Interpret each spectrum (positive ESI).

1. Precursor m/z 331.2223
158.117 (100) (C8H16NO2+) | 86.097 (52) (C5H12N+) | 72.082 (41) | 146.117 (41) (C7H16NO2+) | 98.985 (25) | 313.030 (14) | 195.042 (9) | 186.113 (8) (C9H16NO3+) | 69.071 (8) | 241.055 (7) | 271.255 (6) | 55.055 (5) (C4H7+) | 267.026 (4) | 80.973 (3) | 174.990 (3) | 168.057 (3) | 84.962 (3) | 221.074 (3) | 140.105 (2) | 140.911 (2) | 230.889 (2)
Ion C16H31N2O5+, likely [M+H]+ of C16H30N2O5; structure open. This scan alone may not settle the call. Estimated probability 0.90. Retention 18.6 min.

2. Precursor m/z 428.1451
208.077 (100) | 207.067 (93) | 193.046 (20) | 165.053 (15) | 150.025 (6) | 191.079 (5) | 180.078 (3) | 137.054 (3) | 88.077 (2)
Candidate ion formulas, none certain: C21H22N3O7+ 0.67. If right, neutral C21H21N3O7, [M+H]+. Under C21H22N3O7+: assigned ions: 208.077 C14H10NO+, 207.067 C11H11O4+, 193.046 C5H9N2O6+. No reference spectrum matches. Retention 18.6 min.

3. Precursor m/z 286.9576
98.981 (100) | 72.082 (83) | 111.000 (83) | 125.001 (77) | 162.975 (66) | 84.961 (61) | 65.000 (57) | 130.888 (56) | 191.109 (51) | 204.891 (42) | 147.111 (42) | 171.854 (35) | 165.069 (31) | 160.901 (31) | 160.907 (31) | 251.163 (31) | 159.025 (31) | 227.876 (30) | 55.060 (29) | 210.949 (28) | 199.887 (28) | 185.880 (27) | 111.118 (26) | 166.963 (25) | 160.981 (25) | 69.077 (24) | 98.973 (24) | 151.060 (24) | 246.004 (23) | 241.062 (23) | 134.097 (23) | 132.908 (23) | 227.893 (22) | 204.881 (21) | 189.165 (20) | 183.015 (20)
By mass alone: 72.082 C4H10N+. No formula scored well. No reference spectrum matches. Retention 18.8 min.

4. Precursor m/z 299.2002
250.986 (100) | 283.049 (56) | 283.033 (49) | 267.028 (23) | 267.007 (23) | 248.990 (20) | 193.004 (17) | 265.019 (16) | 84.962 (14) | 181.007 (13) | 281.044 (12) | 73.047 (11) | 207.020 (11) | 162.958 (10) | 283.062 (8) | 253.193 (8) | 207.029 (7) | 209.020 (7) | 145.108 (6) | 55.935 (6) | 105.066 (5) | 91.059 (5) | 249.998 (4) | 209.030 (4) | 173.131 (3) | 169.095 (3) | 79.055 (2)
Tentative composition C20H27O2+. This ion alone may not settle the call. Some main peaks are unassigned, so the spectrum may be mixed. Retention 18.9 min.

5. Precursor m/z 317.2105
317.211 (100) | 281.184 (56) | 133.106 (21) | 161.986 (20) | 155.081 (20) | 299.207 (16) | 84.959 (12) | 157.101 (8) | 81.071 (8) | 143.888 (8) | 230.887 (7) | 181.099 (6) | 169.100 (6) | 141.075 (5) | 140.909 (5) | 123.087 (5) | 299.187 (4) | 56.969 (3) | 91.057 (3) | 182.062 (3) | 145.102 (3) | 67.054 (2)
Ion C20H29O3+, likely [M+H]+ of C20H28O3; structure open. Some main peaks are unassigned, so the spectrum may be mixed. Retention 19.0 min.

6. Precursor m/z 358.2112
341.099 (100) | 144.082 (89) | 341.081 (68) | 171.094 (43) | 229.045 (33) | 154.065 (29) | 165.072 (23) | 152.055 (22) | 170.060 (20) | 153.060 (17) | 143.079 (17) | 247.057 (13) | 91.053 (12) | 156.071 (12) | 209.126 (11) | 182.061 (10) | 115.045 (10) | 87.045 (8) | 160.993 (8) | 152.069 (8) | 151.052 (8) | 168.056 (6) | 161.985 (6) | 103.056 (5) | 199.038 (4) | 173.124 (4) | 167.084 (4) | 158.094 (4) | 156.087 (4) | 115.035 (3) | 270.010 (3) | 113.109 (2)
By mass alone: 144.082 C10H10N+, 87.045 C4H7O2+. No formula scored well. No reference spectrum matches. Retention 19.0 min.

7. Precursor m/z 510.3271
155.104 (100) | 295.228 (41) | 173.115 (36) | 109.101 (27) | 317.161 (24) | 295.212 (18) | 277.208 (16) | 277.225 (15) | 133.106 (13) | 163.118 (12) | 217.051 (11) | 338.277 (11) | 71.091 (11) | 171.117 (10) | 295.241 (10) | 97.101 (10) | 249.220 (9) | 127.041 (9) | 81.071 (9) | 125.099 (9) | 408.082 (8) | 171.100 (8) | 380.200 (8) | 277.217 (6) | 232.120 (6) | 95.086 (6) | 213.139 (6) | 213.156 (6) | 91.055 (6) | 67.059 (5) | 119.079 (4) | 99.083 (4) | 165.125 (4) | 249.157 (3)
Tentative composition C24H48NO10+. Some main peaks are unassigned, so the spectrum may be mixed. Retention 19.0 min.

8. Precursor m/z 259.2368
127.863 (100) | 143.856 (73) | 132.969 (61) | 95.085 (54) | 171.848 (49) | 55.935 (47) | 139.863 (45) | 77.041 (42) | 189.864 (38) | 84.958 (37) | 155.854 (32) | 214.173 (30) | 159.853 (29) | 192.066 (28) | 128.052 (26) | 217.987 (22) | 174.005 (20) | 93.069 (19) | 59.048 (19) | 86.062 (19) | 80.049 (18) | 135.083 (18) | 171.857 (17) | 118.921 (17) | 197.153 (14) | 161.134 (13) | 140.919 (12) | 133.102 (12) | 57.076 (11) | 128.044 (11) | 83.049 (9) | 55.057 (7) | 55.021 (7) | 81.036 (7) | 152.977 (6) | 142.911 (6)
No formula scored well. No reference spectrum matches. Retention 19.1 min.

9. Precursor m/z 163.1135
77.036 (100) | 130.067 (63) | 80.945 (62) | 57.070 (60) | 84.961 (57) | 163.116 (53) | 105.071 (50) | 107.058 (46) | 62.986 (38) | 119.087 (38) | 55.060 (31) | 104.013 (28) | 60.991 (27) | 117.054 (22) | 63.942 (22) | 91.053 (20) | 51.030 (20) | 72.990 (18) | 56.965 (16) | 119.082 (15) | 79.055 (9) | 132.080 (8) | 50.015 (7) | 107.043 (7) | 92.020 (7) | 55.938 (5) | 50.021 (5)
By mass alone: 79.055 C6H7+, 57.070 C4H9+. No formula scored well. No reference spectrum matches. Retention 19.2 min.

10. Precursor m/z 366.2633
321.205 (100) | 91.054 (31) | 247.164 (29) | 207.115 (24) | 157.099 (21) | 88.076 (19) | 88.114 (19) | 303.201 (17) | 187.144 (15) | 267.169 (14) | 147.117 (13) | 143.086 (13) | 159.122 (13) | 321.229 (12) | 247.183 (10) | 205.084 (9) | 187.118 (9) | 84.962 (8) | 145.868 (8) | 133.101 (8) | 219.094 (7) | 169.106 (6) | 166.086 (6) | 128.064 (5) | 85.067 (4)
By mass alone: 147.117 C11H15+, 143.086 C11H11+, 133.101 C10H13+, 91.054 C7H7+, 88.076 C4H10NO+. Often a marker: 91.054 (benzyl or tropylium); isomers are possible. No formula scored well. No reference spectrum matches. Retention 19.2 min.

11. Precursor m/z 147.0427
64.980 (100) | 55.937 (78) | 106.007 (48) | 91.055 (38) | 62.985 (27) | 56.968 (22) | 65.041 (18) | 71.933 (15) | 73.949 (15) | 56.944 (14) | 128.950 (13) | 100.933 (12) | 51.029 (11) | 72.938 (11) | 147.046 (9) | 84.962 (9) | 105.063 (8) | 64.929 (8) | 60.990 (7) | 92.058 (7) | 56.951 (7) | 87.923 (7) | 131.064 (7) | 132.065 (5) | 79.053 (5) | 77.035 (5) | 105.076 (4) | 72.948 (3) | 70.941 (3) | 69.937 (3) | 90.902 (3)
By mass alone: 91.055 C7H7+. Often a marker: 91.055 (benzyl or tropylium); isomers are possible. No formula scored well. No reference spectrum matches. Retention 19.3 min.

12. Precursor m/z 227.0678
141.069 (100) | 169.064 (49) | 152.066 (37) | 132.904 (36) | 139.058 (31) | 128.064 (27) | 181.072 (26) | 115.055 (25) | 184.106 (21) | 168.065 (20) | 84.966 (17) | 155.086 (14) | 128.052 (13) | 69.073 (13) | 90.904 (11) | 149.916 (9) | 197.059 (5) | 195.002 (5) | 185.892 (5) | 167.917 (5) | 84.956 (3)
By mass alone: 155.086 C12H11+, 141.069 C11H9+. No formula scored well. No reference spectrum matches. Retention 19.3 min.

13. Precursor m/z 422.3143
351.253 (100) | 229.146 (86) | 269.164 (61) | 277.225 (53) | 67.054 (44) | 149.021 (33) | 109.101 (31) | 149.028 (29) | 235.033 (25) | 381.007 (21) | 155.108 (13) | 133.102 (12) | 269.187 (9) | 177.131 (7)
By mass alone: 155.108 C9H15O2+, 133.102 C10H13+, 109.101 C8H13+, 67.054 C5H7+. No formula scored well. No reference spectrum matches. Retention 19.3 min.

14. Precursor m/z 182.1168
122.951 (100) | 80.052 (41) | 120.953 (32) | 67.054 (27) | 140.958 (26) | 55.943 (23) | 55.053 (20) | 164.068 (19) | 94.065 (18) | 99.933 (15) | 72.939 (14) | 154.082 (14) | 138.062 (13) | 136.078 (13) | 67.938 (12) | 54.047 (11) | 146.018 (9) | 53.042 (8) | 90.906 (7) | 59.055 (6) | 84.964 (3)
Ion formula C10H16NO2+; adduct and structure open. This scan alone may not settle the call. Some main peaks are unassigned, so the spectrum may be mixed. Retention 19.4 min.

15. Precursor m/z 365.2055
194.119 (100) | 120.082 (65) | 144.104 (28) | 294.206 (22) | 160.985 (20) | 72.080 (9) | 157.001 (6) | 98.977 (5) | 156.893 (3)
Tentative composition C19H29N2O5+. This scan alone may not settle the call. Retention 19.4 min.

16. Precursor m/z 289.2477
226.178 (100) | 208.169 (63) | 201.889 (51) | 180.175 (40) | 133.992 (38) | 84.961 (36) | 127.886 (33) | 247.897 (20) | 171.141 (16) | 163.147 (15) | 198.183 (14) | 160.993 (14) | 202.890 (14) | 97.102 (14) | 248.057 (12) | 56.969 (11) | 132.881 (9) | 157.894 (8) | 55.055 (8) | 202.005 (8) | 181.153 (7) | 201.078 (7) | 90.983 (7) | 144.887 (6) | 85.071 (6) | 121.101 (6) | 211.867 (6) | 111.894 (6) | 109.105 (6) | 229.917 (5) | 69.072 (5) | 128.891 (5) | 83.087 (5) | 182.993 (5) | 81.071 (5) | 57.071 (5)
By mass alone: 97.102 C7H13+, 55.055 C4H7+. No formula scored well. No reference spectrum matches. Retention 19.5 min.

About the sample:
Source given for the study: vinegar
Acquired on: Agilent 5977B,  TripleTOF5600
Material: commercial vinegar
Study: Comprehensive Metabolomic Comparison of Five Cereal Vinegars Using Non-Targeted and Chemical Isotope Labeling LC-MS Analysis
Tags: GC-MS, LC-MS
